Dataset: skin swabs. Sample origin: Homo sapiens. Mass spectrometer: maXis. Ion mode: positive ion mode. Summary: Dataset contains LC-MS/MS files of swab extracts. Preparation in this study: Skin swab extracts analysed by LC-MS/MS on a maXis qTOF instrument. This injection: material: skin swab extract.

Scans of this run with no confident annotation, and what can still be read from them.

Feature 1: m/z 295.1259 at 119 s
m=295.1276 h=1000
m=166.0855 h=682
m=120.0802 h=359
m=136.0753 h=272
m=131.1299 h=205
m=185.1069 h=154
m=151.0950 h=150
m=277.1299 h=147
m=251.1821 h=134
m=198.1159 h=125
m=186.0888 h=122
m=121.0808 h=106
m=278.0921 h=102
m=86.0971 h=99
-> [M+H]+ of C14H18N2O5; a weak lead is Glutamylphenylalanine, NC(CCC(=O)NC(Cc1ccccc1)C(=O)O)C(=O)O or something close to it.
Annotated peaks: 86.0971 C5H12N+ | 120.0802 C8H10N+ loss of C6H9NO5 | 136.0753 C8H10NO+ loss of C6H9NO4 | 151.0950 C6H15O4+ loss of C8H4N2O | 166.0855 C9H12NO2+ loss of C5H7NO3 | 185.1069 C12H13N2+ loss of C2H6O5 | 295.1276 C14H19N2O5+ precursor
Ranked candidates for C14H18N2O5 [M+H]+: Glutamylphenylalanine, NC(CCC(=O)NC(Cc1ccccc1)C(=O)O)C(=O)O, p=0.47 | not listed, p=0.53

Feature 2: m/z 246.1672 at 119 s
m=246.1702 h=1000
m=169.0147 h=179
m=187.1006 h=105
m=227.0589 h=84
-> Ion formula probably C12H24NO4+. This scan alone may not settle the call.

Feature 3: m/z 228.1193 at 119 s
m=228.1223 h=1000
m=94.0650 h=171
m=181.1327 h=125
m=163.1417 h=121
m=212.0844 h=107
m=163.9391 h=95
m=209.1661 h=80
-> Ion formula C9H19NNaO4+; adduct and structure open. This ion alone may not settle the call.

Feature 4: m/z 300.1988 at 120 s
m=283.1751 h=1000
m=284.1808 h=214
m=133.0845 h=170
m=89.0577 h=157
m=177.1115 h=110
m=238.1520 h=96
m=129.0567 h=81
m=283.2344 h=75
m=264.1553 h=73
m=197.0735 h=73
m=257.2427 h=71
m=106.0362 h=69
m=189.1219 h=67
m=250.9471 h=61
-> Ion formula probably C12H30NO7+. This ion alone may not settle the call.
Annotated peaks: 89.0577 C4H9O2+ | 133.0845 C6H13O3+ loss of C6H17NO4 | 283.1751 C12H27O7+ loss of NH3

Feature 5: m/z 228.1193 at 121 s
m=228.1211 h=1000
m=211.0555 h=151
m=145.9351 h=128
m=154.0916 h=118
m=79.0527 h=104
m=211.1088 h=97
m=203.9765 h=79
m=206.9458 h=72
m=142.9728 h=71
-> Ion formula C9H19NNaO4+; adduct and structure open. This ion alone may not settle the call.

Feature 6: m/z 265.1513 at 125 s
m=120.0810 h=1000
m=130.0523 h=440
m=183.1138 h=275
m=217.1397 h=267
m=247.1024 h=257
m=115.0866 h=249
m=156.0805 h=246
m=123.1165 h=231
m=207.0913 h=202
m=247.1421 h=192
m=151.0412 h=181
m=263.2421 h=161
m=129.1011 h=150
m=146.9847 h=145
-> [M+H]+ of C14H20N2O3; a weak lead is Phenylalanylvaline, CC(C)C(NC(=O)C(N)Cc1ccccc1)C(=O)O or something close to it. Likely class: Carboxylic acids and derivatives. This scan alone may not settle the call.
Annotated peaks: 115.0866 C5H11N2O+ loss of C9H10O2 | 120.0810 C8H10N+ loss of C6H11NO3 | 123.1165 C9H15+ loss of C5H6N2O3 | 129.1011 C6H13N2O+ loss of C8H8O2 | 156.0805 C11H10N+ loss of C3H11NO3 | 183.1138 C9H15N2O2+ loss of C5H6O | 247.1421 C14H19N2O2+ loss of H2O
Ranked candidates for C14H20N2O3 [M+H]+: Phenylalanylvaline, CC(C)C(NC(=O)C(N)Cc1ccccc1)C(=O)O, p=0.67 | not listed, p=0.33

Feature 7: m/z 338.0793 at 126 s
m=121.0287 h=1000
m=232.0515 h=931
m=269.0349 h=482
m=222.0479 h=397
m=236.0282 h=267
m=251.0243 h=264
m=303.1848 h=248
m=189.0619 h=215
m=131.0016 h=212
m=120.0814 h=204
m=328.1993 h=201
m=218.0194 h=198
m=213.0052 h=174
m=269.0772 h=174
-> Candidate ion formulas, none certain: C14H16N3O5S+ (80% of fragment height).

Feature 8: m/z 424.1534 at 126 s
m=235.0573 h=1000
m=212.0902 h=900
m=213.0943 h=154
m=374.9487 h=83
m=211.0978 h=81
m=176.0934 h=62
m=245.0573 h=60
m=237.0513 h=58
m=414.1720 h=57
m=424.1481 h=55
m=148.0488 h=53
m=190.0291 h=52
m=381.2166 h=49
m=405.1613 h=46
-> Candidate ion formulas, none certain: C19H26N3O6S+ (78% of fragment height).

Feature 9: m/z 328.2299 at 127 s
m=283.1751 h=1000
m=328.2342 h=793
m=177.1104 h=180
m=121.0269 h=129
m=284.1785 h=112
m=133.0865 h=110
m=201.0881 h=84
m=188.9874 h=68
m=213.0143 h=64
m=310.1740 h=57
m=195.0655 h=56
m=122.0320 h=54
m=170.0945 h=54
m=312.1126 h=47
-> [M+NH4]+ of C14H30O7; best candidate, uncertain: CCOCCOCCOCCOCCOCCOCCO. Likely class: Organooxygen compounds. This scan alone may not settle the call.
Annotated peaks: 121.0269 C7H5O2+ | 133.0865 C6H13O3+ loss of C8H21NO4 | 177.1104 C8H17O4+ loss of C6H17NO3 | 283.1751 C12H27O7+ loss of C2H7N | 328.2342 C14H34NO7+ precursor
Ranked candidates for C14H30O7 [M+NH4]+: CCOCCOCCOCCOCCOCCOCCO, p=0.53 | not listed, p=0.47

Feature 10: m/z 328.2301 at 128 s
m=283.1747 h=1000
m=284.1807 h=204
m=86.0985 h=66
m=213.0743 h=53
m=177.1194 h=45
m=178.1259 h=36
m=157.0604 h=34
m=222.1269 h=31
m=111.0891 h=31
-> [M+NH4]+ of C14H30O7; best candidate, uncertain: CCOCCOCCOCCOCCOCCOCCO. This scan alone may not settle the call.
Annotated peaks: 283.1747 C12H27O7+ loss of C2H7N
Ranked candidates for C14H30O7 [M+NH4]+: CCOCCOCCOCCOCCOCCOCCO, p=0.51 | not listed, p=0.49

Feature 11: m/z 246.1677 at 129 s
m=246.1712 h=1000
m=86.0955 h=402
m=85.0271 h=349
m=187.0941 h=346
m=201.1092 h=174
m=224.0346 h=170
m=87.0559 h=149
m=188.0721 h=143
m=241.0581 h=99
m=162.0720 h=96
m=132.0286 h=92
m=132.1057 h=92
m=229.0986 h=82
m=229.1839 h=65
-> Ion formula probably C12H24NO4+. This scan alone may not settle the call.
Annotated peaks: 85.0271 C4H5O2+ loss of C8H19NO2 | 86.0955 C5H12N+ loss of C7H12O4 | 132.0286 C4H6NO4+ loss of C8H18 | 187.0941 C9H15O4+ loss of C3H9N | 246.1712 C12H24NO4+ precursor

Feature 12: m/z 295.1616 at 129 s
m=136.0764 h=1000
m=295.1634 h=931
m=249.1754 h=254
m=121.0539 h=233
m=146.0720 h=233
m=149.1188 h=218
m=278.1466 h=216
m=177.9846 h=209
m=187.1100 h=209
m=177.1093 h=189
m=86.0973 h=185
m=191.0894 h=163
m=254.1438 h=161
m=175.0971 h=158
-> Ion formula probably C15H23N2O4+. This scan alone may not settle the call.
Annotated peaks: 86.0973 C5H12N+ | 136.0764 C8H10NO+ loss of C7H13NO3 | 149.1188 C7H17O3+ loss of C8H6N2O | 175.0971 C8H15O4+ loss of C7H8N2 | 187.1100 C13H15O+ loss of C2H8N2O3 | 295.1634 C15H23N2O4+ precursor

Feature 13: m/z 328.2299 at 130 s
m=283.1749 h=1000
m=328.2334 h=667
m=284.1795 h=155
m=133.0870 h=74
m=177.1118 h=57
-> [M+NH4]+ of C14H30O7; best candidate, uncertain: CCOCCOCCOCCOCCOCCOCCO. Likely class: Organooxygen compounds. This scan alone may not settle the call.
Annotated peaks: 133.0870 C6H13O3+ loss of C8H21NO4 | 177.1118 C8H17O4+ loss of C6H17NO3 | 283.1749 C12H27O7+ loss of C2H7N | 328.2334 C14H34NO7+ precursor
Ranked candidates for C14H30O7 [M+NH4]+: CCOCCOCCOCCOCCOCCOCCO, p=0.54 | not listed, p=0.46

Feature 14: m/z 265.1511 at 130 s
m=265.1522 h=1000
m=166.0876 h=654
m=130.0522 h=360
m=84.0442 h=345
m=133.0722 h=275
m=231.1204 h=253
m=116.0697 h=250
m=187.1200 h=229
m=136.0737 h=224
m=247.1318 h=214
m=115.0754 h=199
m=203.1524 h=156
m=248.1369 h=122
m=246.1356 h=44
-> Ion formula probably C14H21N2O3+. This scan alone may not settle the call.
Annotated peaks: 84.0442 C4H6NO+ loss of C10H15NO2 | 115.0754 C6H11O2+ loss of C8H10N2O | 116.0697 C5H10NO2+ loss of C9H11NO | 136.0737 C8H10NO+ loss of C6H11NO2 | 166.0876 C9H12NO2+ loss of C5H9NO | 203.1524 C13H19N2+ loss of CH2O3 | 265.1522 C14H21N2O3+ precursor
Ranked candidates for C14H20N2O3 [M+H]+: Phenylalanylvaline, CC(C)C(NC(=O)C(N)Cc1ccccc1)C(=O)O, p=0.21 | not listed, p=0.79

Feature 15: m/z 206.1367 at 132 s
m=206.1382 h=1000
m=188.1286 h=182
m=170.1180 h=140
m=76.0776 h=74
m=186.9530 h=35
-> [M+H]+ of C9H19NO4; best candidate, uncertain: Dexpanthenol, CC(C)(CO)C(O)C(=O)NCCCO.
Annotated peaks: 170.1180 C9H16NO2+ loss of 2 H2O | 188.1286 C9H18NO3+ loss of H2O | 206.1382 C9H20NO4+ precursor
Ranked candidates for C9H19NO4 [M+H]+: Dexpanthenol, CC(C)(CO)C(O)C(=O)NCCCO, p=0.59 | CC(O)CNC(=O)C(O)C(C)(C)CO (in silico), p=0.04 | not listed, p=0.37

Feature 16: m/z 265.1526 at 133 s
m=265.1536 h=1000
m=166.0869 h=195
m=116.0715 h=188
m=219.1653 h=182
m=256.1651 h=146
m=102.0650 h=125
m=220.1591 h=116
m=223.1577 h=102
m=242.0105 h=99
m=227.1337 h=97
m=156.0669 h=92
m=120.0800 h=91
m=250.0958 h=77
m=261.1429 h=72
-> Ion formula probably C14H21N2O3+. This scan alone may not settle the call.

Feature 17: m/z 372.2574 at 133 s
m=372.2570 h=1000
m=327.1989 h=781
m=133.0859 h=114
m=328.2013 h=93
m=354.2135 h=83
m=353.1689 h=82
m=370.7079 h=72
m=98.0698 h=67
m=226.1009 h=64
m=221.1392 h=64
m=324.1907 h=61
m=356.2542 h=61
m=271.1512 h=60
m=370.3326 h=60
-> Candidate ion formulas, none certain: C23H34NO3+ (48% of fragment height). Losses from the precursor: C2H7N to 327.1989.

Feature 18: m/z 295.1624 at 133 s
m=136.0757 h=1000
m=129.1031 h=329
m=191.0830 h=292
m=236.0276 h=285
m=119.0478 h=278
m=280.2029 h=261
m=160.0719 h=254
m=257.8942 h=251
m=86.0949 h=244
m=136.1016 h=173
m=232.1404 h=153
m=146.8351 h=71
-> Candidate ion formulas, none certain: C15H23N2O4+ (64% of fragment height). Small ions: 86.0949 C5H12N+.

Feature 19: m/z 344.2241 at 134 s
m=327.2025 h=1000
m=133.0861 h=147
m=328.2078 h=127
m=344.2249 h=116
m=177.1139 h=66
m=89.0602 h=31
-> Best structure, with high confidence: heptaethylene glycol, OCCOCCOCCOCCOCCOCCOCCO (C14H30O8, [M+NH4]+). Likely class: Organooxygen compounds. This scan alone may not settle the call.
Annotated peaks: 133.0861 C6H13O3+ (*CCOCCOCCO) | 327.2025 C14H31O8+ loss of NH3 | 344.2249 C14H34NO8+ precursor
Ranked candidates for C14H30O8 [M+NH4]+: heptaethylene glycol, OCCOCCOCCOCCOCCOCCOCCO, p=0.91 | not listed, p=0.09

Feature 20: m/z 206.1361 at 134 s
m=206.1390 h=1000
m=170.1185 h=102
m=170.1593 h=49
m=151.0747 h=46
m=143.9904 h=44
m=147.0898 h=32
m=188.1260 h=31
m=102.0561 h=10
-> C9H20NO4+; most likely C9H19NO4 as [M+H]+. No structure assigned. This scan alone may not settle the call.
Annotated peaks: 102.0561 C4H8NO2+ loss of C5H12O2 | 170.1185 C9H16NO2+ loss of 2 H2O | 188.1260 C9H18NO3+ loss of H2O | 206.1390 C9H20NO4+ precursor
Ranked candidates for C9H19NO4 [M+H]+: Dexpanthenol, CC(C)(CO)C(O)C(=O)NCCCO, p=0.16 | not listed, p=0.84

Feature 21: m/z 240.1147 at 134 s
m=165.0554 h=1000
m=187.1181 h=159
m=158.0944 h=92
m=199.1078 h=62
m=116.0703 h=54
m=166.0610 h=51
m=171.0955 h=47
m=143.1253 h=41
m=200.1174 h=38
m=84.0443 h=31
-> Candidate ion formulas, none certain: C14H14N3O+ (53% of fragment height).

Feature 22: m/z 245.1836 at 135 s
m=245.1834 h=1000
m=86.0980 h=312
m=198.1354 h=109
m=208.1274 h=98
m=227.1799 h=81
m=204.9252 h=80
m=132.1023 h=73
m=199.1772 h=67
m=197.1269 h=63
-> Ion formula probably C12H25N2O3+. Likely class: Carboxylic acids and derivatives.
Annotated peaks: 86.0980 C5H12N+ loss of C7H13NO3 | 132.1023 C6H14NO2+ loss of C6H11NO | 197.1269 C10H17N2O2+ loss of C2H8O | 245.1834 C12H25N2O3+ precursor
Ranked candidates for C12H24N2O3 [M+H]+: Leucylleucine, CC(C)CC(N)C(=O)NC(CC(C)C)C(=O)O, p=0.38 | H-Leu-Ile-OH, CCC(C)C(NC(=O)C(N)CC(C)C)C(=O)O, p=0.04 | not listed, p=0.58

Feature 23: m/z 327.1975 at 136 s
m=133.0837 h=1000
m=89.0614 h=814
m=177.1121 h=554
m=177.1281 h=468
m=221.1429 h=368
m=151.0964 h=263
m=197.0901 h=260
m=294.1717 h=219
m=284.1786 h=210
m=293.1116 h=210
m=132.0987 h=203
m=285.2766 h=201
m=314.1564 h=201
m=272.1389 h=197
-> Small ions: 89.0614 C4H9O2+.

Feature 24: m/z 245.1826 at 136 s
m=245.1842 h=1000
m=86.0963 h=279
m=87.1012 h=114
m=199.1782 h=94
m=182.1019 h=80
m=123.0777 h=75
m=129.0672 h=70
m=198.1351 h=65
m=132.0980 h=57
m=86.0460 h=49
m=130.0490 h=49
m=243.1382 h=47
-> Ion formula probably C12H25N2O3+. This scan alone may not settle the call.
Annotated peaks: 86.0963 C5H12N+ loss of C7H13NO3 | 123.0777 C3H11N2O3+ loss of C9H14 | 129.0672 C5H9N2O2+ loss of C7H16O | 130.0490 C5H8NO3+ loss of C7H17N | 199.1782 C11H23N2O+ loss of CH2O2 | 245.1842 C12H25N2O3+ precursor
Ranked candidates for C12H24N2O3 [M+H]+: Leucylleucine, CC(C)CC(N)C(=O)NC(CC(C)C)C(=O)O, p=0.24 | H-Leu-Ile-OH, CCC(C)C(NC(=O)C(N)CC(C)C)C(=O)O, p=0.03 | not listed, p=0.73

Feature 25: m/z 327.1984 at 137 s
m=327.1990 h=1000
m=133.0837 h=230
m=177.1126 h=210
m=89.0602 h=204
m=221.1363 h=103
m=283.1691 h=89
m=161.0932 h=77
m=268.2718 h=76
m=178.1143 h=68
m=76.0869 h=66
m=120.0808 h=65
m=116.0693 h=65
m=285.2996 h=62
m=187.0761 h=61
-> Small ions: 116.0693 C5H10NO2+, 89.0602 C4H9O2+, 76.0869 C2H10N3+.

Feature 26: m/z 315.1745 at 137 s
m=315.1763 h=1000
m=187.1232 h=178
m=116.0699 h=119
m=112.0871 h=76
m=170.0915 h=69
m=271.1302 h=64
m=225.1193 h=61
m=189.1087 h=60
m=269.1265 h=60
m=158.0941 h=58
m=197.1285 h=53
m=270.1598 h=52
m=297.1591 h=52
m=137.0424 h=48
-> Small ions: 116.0699 C5H10NO2+.

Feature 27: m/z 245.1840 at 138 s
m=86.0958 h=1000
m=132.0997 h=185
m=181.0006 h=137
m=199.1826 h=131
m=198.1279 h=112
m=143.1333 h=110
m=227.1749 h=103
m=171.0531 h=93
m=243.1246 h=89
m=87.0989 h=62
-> [M+H]+ of C12H24N2O3; a weak lead is Leucylleucine, CC(C)CC(N)C(=O)NC(CC(C)C)C(=O)O or something close to it. Likely class: Carboxylic acids and derivatives. This scan alone may not settle the call.
Annotated peaks: 86.0958 C5H12N+ loss of C7H13NO3 | 227.1749 C12H23N2O2+ loss of H2O
Ranked candidates for C12H24N2O3 [M+H]+: Leucylleucine, CC(C)CC(N)C(=O)NC(CC(C)C)C(=O)O, p=0.35 | H-Leu-Ile-OH, CCC(C)C(NC(=O)C(N)CC(C)C)C(=O)O, p=0.04 | not listed, p=0.61

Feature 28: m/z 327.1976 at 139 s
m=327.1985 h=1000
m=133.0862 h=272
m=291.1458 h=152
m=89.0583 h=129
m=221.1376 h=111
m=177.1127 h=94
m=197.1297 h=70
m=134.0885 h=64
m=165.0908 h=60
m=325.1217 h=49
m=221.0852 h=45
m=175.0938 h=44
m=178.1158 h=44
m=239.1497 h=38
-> [M+H]+ of C14H30O8; best candidate, uncertain: heptaethylene glycol, OCCOCCOCCOCCOCCOCCOCCO. This scan alone may not settle the call.
Annotated peaks: 89.0583 C4H9O2+ | 133.0862 C6H13O3+ loss of C8H18O5 | 165.0908 C10H13O2+ loss of C4H18O6 | 177.1127 C8H17O4+ loss of C6H14O4 | 221.1376 C10H21O5+ loss of C4H10O3 | 239.1497 C10H23O6+ loss of C4H8O2 | 327.1985 C14H31O8+ precursor
Ranked candidates for C14H30O8 [M+H]+: heptaethylene glycol, OCCOCCOCCOCCOCCOCCOCCO, p=0.64 | not listed, p=0.36

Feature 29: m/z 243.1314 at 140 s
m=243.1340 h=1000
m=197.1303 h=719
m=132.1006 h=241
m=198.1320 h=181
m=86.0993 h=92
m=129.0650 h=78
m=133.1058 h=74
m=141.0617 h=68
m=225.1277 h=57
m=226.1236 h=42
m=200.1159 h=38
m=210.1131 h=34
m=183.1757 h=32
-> C11H19N2O4+; most likely C11H18N2O4 as [M+H]+. No structure assigned. Likely class: Carboxylic acids and derivatives.
Annotated peaks: 129.0650 C5H9N2O2+ loss of C6H10O2 | 132.1006 C6H14NO2+ loss of C5H5NO2 | 197.1303 C10H17N2O2+ loss of CH2O2 | 243.1340 C11H19N2O4+ precursor
Ranked candidates for C11H18N2O4 [M+H]+: Pyroglutamylleucine, CC(C)CC(NC(=O)C1CCC(=O)N1)C(=O)O, p=0.43 | PyroglutamylIsoleucine, CCC(C)C(NC(=O)C1CCC(=O)N1)C(=O)O, p=0.09 | not listed, p=0.48
